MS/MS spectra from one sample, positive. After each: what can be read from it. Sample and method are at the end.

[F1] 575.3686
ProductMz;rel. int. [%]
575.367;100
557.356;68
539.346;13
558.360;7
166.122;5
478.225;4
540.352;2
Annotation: Best ion formula, uncertain: C32H51N2O7+. Eluted at 5.8 min.
Assigned peaks: 166.122 C10H16NO+ | 539.346 C32H47N2O5+ loss of 2 H2O | 557.356 C32H49N2O6+ loss of H2O | 575.367 C32H51N2O7+ (precursor)

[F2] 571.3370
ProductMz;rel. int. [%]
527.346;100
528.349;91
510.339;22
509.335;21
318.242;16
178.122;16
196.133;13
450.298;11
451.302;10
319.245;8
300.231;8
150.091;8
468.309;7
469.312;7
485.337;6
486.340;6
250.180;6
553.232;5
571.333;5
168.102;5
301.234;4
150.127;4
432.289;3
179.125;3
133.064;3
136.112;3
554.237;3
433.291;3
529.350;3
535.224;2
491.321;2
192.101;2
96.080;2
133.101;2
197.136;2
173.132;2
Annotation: Mass differences fit CO2 to 527.346. Fragments with one fitting formula: 150.091 C9H12NO+. No formula scored well. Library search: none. Eluted at 5.8 min.

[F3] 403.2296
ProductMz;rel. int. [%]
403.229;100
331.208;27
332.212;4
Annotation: Likely formula C18H36O8 ([M+Na]+, ion C18H36NaO8+). Eluted at 5.8 min.
Assigned peaks: 331.208 C15H32NaO6+ loss of C3H4O2 | 403.229 C18H36NaO8+ (precursor)
Ranked candidates for C18H36O8 [M+Na]+: CC(O)COC(C)COC(C)COC(C)COC(C)COCCC(=O)O: 0.30 | CCC(C)COCCOCCOCCOCCOCCOCCC(=O)O: 0.12 | CC(O)COC(C)COC(C)COC(C)COC(C)COC(C)C(=O)O (in silico): 0.03 | other: 0.55

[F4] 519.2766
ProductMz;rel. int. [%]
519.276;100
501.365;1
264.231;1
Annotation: Best ion formula, uncertain: C23H44NaO11+. This ion alone may not settle the call. Eluted at 5.8 min.

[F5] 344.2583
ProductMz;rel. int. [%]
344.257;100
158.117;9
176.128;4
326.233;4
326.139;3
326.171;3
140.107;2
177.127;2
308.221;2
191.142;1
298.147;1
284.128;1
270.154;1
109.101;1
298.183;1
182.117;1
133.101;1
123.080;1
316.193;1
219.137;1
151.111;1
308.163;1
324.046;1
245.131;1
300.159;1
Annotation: Best ion formula, uncertain: C22H34NO2+. This ion alone may not settle the call. Eluted at 5.9 min.

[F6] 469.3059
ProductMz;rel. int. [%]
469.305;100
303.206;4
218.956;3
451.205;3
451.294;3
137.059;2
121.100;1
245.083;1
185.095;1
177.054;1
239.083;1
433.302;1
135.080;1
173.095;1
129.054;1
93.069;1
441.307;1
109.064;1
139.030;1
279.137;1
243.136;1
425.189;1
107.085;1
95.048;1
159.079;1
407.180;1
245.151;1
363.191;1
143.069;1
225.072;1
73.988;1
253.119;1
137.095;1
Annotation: Mass differences fit H2O to 451.294. Fragments with one fitting formula: 173.095 C12H13O+, 159.079 C11H11O+, 137.095 C9H13O+, 135.080 C9H11O+, 129.054 C6H9O3+, 121.100 C9H13+, 109.064 C7H9O+, 93.069 C7H9+. No formula scored well. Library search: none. Eluted at 5.9 min.

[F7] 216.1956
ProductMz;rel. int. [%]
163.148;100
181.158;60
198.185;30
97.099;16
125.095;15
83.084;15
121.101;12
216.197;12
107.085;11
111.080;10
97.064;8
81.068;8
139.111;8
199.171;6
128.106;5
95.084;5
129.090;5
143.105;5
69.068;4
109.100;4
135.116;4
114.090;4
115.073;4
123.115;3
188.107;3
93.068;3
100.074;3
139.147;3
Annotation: Likely formula C12H25NO2 ([M+H]+, ion C12H26NO2+). Eluted at 5.9 min.
Assigned peaks: 97.064 C6H9O+ | 107.085 C8H11+ | 111.080 C7H11O+ | 121.101 C9H13+ loss of C3H13NO2 | 128.106 C7H14NO+ loss of C5H12O | 129.090 C7H13O2+ loss of C5H13N | 135.116 C10H15+ loss of C2H11NO2 | 139.111 C9H15O+ loss of C3H11NO | 143.105 C8H15O2+ loss of C4H11N | 163.148 C12H19+ loss of 2 H2O + NH3 | 181.158 C12H21O+ loss of H2O + NH3 | 198.185 C12H24NO+ loss of H2O | 216.197 C12H26NO2+ (precursor)
Ranked candidates for C12H25NO2 [M+H]+: 12-hydroxydodecanamide, NC(=O)CCCCCCCCCCCO: 0.16 | 12-Aminododecanoic acid, NCCCCCCCCCCCC(=O)O: 0.04 | other: 0.80

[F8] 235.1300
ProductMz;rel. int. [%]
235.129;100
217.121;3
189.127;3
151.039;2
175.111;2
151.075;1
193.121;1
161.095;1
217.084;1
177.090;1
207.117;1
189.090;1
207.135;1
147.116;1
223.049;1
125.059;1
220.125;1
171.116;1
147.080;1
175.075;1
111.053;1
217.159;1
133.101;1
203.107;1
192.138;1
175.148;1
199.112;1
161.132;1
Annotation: Best ion formula, uncertain: C12H20NaO3+. Eluted at 6.0 min.

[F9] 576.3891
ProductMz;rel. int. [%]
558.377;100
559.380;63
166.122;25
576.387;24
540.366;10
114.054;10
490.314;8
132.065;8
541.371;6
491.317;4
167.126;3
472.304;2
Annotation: Best ion formula, uncertain: C33H54NO7+. Eluted at 6.0 min.
Assigned peaks: 114.054 C5H8NO2+ | 132.065 C5H10NO3+ | 166.122 C10H16NO+ | 490.314 C28H44NO6+ loss of C5H10O | 540.366 C33H50NO5+ loss of 2 H2O | 558.377 C33H52NO6+ loss of H2O | 576.387 C33H54NO7+ (precursor)

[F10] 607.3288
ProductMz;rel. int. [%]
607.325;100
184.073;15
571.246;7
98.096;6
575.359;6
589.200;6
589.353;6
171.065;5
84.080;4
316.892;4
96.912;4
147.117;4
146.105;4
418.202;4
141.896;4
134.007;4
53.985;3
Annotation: Fragments with one fitting formula: 171.065 C8H11O4+, 147.117 C11H15+, 98.096 C6H12N+, 84.080 C5H10N+. No formula scored well. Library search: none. Eluted at 6.0 min.

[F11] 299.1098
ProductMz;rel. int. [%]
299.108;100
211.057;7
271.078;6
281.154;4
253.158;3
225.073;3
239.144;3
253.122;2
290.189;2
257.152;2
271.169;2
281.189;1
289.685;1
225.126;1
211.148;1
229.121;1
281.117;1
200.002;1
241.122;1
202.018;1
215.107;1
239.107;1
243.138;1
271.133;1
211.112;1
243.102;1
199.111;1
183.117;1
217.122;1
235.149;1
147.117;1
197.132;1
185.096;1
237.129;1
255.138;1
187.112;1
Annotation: Probably not a sample metabolite as such: calcium adduct ion, CaC12H23N2O2S+. Eluted at 6.1 min.

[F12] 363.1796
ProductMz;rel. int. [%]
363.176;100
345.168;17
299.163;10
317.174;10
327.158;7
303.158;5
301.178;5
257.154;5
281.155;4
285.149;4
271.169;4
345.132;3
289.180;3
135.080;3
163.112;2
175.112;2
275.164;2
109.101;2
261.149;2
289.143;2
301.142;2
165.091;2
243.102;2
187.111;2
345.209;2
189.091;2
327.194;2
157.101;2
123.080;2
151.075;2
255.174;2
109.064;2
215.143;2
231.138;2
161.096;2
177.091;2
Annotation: Mass differences fit H2O to 345.168, 2 H2O to 327.158, CH2O2 to 317.174, CH2O2 + H2O to 299.163. Fragments with one fitting formula: 109.064 C7H9O+. No formula scored well. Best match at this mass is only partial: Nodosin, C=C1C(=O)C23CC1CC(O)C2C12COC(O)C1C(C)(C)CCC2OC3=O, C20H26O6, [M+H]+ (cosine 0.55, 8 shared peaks). Eluted at 6.1 min.

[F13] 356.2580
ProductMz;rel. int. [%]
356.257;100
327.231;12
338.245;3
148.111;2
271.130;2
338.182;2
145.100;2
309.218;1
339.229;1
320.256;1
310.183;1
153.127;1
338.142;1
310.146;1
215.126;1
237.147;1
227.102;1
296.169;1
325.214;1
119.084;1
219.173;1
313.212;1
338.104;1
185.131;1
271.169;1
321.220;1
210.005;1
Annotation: Likely formula C23H33NO2 ([M+H]+, ion C23H34NO2+). Eluted at 6.1 min.
Assigned peaks: 119.084 C9H11+ | 145.100 C11H13+ | 148.111 C10H14N+ | 153.127 C10H17O+ | 185.131 C14H17+ | 219.173 C15H23O+ | 271.169 C18H23O2+ loss of C5H11N | 321.220 C23H29O+ loss of H2O + NH3 | 325.214 C22H29O2+ loss of CH5N | 327.231 C22H31O2+ loss of CH3N | 356.257 C23H34NO2+ (precursor)

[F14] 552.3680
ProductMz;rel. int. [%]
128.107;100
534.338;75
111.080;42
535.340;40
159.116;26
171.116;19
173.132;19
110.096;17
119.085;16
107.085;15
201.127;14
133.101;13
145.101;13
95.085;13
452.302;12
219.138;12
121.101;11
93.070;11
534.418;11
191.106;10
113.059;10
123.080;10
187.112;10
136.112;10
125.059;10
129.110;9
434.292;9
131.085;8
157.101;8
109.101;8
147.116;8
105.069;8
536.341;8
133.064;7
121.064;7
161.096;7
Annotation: Best ion formula, uncertain: C34H50NO5+. Eluted at 6.2 min.
Assigned peaks: 93.070 C7H9+ | 95.085 C7H11+ | 105.069 C8H9+ | 107.085 C8H11+ | 109.101 C8H13+ | 110.096 C7H12N+ | 111.080 C7H11O+ | 113.059 C6H9O2+ | 119.085 C9H11+ | 121.064 C8H9O+ | 121.101 C9H13+ | 123.080 C8H11O+ | 125.059 C7H9O2+ | 128.107 C7H14NO+ | 131.085 C10H11+ | 133.064 C9H9O+ | 133.101 C10H13+ | 136.112 C9H14N+ | 145.101 C11H13+ | 147.116 C11H15+ | 157.101 C12H13+ | 159.116 C12H15+ | 161.096 C11H13O+ | 171.116 C13H15+ | 173.132 C13H17+ | 187.112 C13H15O+ | 191.106 C12H15O2+ | 201.127 C14H17O+ | 219.138 C14H19O2+ | 535.340 C34H47O5+ loss of NH3
Ranked candidates for C34H46O5 [M+NH4]+: Tetromycin B, CC1=CC2(C)C=C(C)C(C)CC23OC(=O)C(=C(O)C2(C)C(C(C)=CCC1)C(C)=CC1C(O)CCC(C)C12)C3=O: 0.25 | other: 0.75

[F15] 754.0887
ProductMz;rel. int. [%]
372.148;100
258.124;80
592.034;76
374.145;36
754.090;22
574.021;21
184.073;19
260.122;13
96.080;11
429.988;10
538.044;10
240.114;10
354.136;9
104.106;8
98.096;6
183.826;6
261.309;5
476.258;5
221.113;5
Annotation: Mass differences fit C6H10O5 to 592.034. Fragments with one fitting formula: 98.096 C6H12N+, 96.080 C6H10N+. No formula scored well. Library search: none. Eluted at 6.2 min.

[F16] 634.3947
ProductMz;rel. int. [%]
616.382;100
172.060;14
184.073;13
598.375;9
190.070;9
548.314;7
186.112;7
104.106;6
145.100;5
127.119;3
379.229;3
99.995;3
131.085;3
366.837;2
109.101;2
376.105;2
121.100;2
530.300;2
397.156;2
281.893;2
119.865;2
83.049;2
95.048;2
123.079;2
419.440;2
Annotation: Likely formula C35H55NO9 ([M+H]+, ion C35H56NO9+). Eluted at 6.2 min.
Assigned peaks: 104.106 C5H14NO+ | 145.100 C11H13+ | 172.060 C7H10NO4+ | 184.073 C9H12O4+• | 186.112 C9H16NO3+ | 190.070 C7H12NO5+ | 616.382 C35H54NO8+ loss of H2O

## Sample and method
Source given for the study: environmental samples
Instrument: LTQ Orbitrap Elite
Material: seawater or river water
Extract: PPL solid-phase extraction
Setting: surf zone
Method: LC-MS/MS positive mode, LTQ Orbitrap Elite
Latitude and longitude as deposited: 32.87 N, 117.26 W
Title: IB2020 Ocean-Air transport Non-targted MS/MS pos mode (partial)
